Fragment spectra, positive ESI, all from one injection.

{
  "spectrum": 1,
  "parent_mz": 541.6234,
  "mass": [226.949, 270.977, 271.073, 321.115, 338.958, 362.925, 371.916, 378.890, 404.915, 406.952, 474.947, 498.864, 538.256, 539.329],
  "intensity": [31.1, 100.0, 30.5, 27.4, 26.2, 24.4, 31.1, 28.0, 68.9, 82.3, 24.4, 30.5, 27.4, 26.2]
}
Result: Likely inorganic or metal-containing ion. RT = 9.5 min

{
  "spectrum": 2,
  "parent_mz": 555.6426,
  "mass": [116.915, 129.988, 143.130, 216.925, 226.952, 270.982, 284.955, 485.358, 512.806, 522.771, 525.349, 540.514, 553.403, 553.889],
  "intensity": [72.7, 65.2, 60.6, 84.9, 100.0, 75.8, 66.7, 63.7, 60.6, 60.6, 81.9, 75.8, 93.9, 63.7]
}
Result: Likely inorganic or metal-containing ion. RT = 9.8 min

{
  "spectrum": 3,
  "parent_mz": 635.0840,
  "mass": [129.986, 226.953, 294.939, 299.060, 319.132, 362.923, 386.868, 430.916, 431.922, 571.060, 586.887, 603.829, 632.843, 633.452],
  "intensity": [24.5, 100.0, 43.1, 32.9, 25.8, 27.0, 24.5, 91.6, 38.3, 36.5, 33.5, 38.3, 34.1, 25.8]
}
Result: Likely inorganic or metal-containing ion. RT = 9.5 min

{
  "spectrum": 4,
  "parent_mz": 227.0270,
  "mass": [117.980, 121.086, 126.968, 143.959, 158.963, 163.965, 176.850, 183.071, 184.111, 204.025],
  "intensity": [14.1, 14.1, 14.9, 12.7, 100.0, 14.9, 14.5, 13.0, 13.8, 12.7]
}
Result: Likely inorganic or metal-containing ion. RT = 9.5 min

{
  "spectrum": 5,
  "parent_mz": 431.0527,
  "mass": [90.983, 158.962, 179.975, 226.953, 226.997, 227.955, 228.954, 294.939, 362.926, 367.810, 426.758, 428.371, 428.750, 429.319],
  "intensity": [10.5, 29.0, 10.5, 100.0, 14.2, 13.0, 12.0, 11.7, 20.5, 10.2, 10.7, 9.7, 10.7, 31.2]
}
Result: Likely inorganic or metal-containing ion. RT = 9.4 min

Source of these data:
Organism listed for the study: Homo sapiens
Instrument: maXis
Title: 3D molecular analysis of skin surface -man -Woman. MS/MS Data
